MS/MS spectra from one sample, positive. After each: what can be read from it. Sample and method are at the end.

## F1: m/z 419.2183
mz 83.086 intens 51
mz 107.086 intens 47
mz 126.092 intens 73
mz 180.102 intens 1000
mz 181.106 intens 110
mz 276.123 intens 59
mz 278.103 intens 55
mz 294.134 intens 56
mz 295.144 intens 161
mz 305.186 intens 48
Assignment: Fragments with one fitting formula: 126.092 C7H12NO+, 83.086 C6H11+. Ranked ion formulas (unconfirmed): C22H31N2O6+, score 0.17. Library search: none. It comes off at 3.5 min.

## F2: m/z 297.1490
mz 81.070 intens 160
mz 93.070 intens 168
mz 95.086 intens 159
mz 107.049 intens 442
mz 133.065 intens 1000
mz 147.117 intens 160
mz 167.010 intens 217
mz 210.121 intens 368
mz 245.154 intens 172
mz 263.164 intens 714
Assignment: Ion formula probably C19H21O3+. It comes off at 3.6 min.

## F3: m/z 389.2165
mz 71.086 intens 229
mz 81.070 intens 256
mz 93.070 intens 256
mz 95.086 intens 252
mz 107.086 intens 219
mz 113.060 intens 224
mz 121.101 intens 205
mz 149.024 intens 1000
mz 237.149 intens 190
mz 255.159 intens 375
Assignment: C19H33O8+; most likely C19H32O8 as [M+H]+. No structure assigned. A better scan would help confirm this. It comes off at 3.7 min.

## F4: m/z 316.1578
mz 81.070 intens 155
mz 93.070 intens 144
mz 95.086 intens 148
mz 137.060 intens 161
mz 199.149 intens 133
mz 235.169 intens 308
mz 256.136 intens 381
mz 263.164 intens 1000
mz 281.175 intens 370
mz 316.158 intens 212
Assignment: Precursor loses C2H4O2 to 256.136. Fragments with one fitting formula: 137.060 C8H9O2+, 95.086 C7H11+, 93.070 C7H9+, 81.070 C6H9+. Formula: undetermined. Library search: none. It comes off at 3.8 min.

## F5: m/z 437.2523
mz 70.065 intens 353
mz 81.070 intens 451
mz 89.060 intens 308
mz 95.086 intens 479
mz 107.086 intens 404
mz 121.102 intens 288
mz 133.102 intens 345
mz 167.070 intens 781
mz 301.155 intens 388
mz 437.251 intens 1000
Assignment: Fragments with one fitting formula: 133.102 C10H13+, 121.102 C9H13+, 107.086 C8H11+, 95.086 C7H11+, 89.060 C4H9O2+, 81.070 C6H9+, 70.065 C4H8N+. Commonly read as 89.060 (polyethylene glycol unit), 70.065 (proline immonium), though other structures fit. Formula: undetermined. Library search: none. It comes off at 3.9 min.

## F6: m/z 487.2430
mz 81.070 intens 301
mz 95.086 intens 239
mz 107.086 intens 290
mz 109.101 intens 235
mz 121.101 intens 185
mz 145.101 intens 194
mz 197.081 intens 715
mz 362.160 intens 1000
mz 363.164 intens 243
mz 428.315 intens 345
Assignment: Fragments with one fitting formula: 145.101 C11H13+, 121.101 C9H13+, 109.101 C8H13+, 107.086 C8H11+, 95.086 C7H11+, 81.070 C6H9+. Formula: undetermined. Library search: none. It comes off at 4.0 min.

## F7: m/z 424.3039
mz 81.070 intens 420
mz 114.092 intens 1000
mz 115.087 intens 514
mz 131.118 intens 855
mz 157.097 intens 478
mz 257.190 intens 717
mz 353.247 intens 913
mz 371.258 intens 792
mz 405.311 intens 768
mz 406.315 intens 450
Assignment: Fragments with one fitting formula: 131.118 C6H15N2O+, 115.087 C5H11N2O+, 114.092 C6H12NO+, 81.070 C6H9+. Formula: undetermined. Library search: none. It comes off at 4.2 min.

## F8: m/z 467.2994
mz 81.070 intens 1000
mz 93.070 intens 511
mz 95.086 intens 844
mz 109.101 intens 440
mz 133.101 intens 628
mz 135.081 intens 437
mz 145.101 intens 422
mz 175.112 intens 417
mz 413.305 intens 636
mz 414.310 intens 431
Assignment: Ion formula probably C26H43O7+. It comes off at 4.3 min.

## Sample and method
Source: Homo sapiens
Acquired on: Q Exactive
Study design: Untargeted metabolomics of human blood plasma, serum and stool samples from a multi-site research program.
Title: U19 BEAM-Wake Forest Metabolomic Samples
